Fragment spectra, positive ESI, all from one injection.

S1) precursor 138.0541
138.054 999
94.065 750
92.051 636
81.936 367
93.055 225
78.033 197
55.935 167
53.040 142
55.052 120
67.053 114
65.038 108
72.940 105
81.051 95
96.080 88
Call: Ion formula C7H8NO2+; adduct and structure open. Retention time: 0.1 min.

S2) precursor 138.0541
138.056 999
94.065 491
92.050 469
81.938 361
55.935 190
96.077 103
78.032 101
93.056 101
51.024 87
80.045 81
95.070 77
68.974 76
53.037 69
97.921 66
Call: Ion formula C7H8NO2+; adduct and structure open. Retention time: 0.2 min.

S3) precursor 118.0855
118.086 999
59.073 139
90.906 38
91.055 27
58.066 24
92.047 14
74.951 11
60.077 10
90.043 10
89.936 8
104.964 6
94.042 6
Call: Best ion formula, uncertain: C5H12NO2+. Retention time: 0.1 min.
Assigned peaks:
118.086 C5H12NO2+ precursor
58.066 C3H8N+ (loss of C2H4O2)

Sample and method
Organism or sample type: Antarctic bacteria
MS platform: Agilent QTOF
Study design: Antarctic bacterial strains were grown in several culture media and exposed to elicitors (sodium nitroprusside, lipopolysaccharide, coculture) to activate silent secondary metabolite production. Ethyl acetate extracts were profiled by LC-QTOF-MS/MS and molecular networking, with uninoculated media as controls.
This injection: treatment: untreated control; medium: YES
Study: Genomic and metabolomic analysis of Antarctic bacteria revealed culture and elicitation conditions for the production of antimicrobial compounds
Tags: Metabolome, Antarctic, Bacteria
